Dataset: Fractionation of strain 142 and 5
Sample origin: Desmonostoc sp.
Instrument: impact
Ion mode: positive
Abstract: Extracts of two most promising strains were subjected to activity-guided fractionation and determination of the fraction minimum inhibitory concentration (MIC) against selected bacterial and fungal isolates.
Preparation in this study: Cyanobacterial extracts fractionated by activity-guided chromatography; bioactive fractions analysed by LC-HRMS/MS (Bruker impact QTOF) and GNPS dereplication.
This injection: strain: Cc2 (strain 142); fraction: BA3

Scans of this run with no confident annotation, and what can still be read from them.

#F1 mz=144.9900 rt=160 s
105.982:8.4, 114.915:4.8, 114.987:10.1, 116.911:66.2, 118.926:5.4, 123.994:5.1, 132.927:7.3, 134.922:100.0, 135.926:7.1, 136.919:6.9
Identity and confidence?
Reads as inorganic or metal-containing ion. (p = 0.80)

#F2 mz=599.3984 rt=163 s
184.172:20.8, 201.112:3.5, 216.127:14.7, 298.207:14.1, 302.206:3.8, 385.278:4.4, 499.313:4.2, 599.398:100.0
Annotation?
No formula scored well. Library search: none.

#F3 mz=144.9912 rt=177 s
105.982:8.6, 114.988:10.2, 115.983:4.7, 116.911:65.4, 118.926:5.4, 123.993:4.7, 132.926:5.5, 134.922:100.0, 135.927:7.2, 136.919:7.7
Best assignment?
Reads as inorganic or metal-containing ion. (p = 0.80)

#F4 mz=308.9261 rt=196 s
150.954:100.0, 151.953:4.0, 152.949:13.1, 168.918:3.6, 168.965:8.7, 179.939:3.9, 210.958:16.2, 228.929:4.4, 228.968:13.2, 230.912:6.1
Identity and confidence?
Reads as inorganic or metal-containing ion. (p = 0.80)

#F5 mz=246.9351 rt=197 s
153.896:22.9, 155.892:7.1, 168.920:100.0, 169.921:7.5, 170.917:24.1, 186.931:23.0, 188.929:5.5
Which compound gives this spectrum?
Reads as inorganic or metal-containing ion. (p = 0.80)

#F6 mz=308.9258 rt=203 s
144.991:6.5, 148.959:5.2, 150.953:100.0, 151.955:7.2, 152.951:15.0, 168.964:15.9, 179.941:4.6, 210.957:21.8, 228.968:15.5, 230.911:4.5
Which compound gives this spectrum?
Reads as inorganic or metal-containing ion. (p = 0.80)

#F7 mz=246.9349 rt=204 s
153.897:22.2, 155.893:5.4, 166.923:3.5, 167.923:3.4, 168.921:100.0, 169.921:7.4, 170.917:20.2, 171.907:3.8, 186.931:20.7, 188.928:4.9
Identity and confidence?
Reads as inorganic or metal-containing ion. (p = 0.80)

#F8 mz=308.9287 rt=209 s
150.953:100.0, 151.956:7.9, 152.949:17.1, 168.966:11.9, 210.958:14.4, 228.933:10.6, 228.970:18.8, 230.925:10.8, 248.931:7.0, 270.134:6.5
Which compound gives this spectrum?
Reads as inorganic or metal-containing ion. (p = 0.80)

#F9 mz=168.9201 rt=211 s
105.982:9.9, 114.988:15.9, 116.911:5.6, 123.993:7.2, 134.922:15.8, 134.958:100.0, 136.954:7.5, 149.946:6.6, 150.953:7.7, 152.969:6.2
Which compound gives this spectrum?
Reads as inorganic or metal-containing ion. (p = 0.80)

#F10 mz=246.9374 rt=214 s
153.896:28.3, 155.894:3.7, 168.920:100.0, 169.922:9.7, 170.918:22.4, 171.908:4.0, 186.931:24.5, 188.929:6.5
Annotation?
Reads as inorganic or metal-containing ion. (p = 0.80)

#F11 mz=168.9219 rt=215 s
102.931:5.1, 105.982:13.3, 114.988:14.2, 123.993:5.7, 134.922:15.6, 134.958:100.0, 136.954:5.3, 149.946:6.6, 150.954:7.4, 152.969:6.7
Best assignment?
Reads as inorganic or metal-containing ion. (p = 0.80)

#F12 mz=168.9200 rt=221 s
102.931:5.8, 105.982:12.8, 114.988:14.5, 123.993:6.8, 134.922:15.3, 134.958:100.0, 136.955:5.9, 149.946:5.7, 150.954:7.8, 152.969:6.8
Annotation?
Reads as inorganic or metal-containing ion. (p = 0.80)

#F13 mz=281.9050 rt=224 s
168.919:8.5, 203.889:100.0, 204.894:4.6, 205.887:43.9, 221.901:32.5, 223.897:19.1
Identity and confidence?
Reads as inorganic or metal-containing ion. (p = 0.80)

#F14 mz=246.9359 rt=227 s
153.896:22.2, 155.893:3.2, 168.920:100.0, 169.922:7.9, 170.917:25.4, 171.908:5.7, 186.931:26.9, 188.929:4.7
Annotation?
Reads as inorganic or metal-containing ion. (p = 0.80)

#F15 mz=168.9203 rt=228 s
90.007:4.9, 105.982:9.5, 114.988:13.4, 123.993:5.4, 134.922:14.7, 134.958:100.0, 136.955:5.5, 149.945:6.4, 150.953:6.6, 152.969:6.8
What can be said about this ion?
Reads as inorganic or metal-containing ion. (p = 0.80)

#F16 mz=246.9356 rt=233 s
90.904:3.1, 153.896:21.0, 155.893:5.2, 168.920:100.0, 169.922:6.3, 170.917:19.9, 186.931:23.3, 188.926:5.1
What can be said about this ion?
Reads as inorganic or metal-containing ion. (p = 0.80)

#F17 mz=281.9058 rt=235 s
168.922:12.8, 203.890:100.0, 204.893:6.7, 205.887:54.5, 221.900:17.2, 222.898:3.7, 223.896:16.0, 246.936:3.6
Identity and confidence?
Reads as inorganic or metal-containing ion. (p = 0.80)

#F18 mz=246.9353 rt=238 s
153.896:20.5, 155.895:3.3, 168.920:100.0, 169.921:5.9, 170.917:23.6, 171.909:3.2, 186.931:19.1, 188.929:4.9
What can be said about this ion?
Reads as inorganic or metal-containing ion. (p = 0.80)

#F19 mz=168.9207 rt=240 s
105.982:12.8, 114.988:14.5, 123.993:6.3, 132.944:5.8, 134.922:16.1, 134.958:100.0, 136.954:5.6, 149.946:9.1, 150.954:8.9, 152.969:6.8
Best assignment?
Reads as inorganic or metal-containing ion. (p = 0.80)

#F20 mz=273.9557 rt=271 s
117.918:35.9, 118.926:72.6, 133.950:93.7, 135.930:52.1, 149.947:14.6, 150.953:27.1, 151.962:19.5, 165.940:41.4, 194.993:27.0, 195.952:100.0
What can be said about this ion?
Reads as inorganic or metal-containing ion. (p = 0.80)

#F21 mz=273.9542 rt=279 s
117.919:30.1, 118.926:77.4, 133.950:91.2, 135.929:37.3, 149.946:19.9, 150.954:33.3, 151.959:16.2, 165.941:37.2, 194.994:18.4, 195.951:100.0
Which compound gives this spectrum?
Reads as inorganic or metal-containing ion. (p = 0.80)

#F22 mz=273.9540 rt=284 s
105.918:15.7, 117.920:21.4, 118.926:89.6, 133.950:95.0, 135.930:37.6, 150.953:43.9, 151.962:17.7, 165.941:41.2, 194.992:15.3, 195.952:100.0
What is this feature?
Reads as inorganic or metal-containing ion. (p = 0.80)

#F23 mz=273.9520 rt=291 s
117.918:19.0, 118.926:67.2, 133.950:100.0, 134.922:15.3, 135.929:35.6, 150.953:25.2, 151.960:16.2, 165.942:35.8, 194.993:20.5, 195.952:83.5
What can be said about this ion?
Reads as inorganic or metal-containing ion. (p = 0.80)

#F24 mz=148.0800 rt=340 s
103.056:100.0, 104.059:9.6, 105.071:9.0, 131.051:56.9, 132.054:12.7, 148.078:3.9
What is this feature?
No formula scored well. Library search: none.

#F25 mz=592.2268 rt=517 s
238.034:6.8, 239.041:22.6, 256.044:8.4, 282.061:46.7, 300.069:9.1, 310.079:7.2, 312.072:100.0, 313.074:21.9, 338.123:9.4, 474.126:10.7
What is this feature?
Ranked ion formulas (unconfirmed): C25H38NO15+ 0.30. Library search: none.

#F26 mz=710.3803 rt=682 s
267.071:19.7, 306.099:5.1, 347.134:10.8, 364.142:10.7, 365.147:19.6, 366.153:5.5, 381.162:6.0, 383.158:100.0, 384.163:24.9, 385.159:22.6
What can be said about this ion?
Ranked ion formulas (unconfirmed): C36H56NO13+ 0.16. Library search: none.

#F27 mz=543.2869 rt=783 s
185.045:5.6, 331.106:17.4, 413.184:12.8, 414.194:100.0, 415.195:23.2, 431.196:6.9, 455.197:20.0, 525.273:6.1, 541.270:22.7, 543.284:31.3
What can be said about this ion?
Ranked ion formulas (unconfirmed): C28H39N4O7+ 0.12. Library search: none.

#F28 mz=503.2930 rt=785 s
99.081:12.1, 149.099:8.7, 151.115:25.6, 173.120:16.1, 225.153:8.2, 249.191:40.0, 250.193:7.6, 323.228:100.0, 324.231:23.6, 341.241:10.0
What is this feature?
Mass differences fit C6H10O5 to 341.241, C6H12O6 to 323.228. No formula scored well. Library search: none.

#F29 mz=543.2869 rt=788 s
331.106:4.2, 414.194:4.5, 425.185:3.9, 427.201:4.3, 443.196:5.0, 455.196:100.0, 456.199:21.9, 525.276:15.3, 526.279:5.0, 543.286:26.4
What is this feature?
Mass differences fit H2O to 525.276. Ranked ion formulas (unconfirmed): C27H43O11+ 0.55; C31H40N2NaO5+ 0.21. The first would be C27H42O11 as [M+H]+. Under C27H43O11+: peaks explained: 525.276 C27H41O10+, 455.196 C22H31O10+, 443.196 C21H31O10+, 427.201 C21H31O9+, 331.106 C14H19O9+. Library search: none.

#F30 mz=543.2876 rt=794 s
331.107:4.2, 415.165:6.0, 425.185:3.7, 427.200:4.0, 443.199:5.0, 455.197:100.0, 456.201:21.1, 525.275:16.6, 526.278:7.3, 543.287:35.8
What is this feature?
Mass differences fit H2O to 525.275. Ranked ion formulas (unconfirmed): C33H39N2O5+ 0.47. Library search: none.

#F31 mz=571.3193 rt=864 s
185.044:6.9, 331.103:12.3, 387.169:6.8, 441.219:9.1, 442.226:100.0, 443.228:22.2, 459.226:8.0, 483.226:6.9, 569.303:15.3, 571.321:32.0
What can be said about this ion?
Ranked ion formulas (unconfirmed): C30H43N4O7+ 0.08. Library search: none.

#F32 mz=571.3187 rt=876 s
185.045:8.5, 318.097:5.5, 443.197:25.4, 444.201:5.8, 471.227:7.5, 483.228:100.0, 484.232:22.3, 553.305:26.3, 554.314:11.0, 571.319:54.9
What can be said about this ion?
Mass differences fit H2O to 553.305. Ranked ion formulas (unconfirmed): C29H47O11+ 0.54. The first would be C29H46O11 as [M+H]+. Under C29H47O11+: fragments: 553.305 C29H45O10+, 483.228 C24H35O10+, 471.227 C23H35O10+, 443.197 C21H31O10+, 185.045 C8H9O5+. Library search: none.

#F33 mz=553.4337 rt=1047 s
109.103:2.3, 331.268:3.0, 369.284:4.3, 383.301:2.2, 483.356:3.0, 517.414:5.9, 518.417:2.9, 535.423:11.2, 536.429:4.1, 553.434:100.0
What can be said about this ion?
Mass differences fit H2O to 535.423, 2 H2O to 517.414. Small ions: 109.103 C8H13+. Ranked ion formulas (unconfirmed): C33H61O4S+ 0.21. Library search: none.

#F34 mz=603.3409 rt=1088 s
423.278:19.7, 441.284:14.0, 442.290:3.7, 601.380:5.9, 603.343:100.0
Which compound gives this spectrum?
C28H52NaO12+; most likely C28H52O12 as [M+Na]+. No structure assigned. This scan alone may not settle the call. (p = 0.91).
Peak formulas, by exact mass: 423.278 C22H40NaO6+; 441.284 C22H42NaO7+; 603.343 C28H52NaO12+ precursor
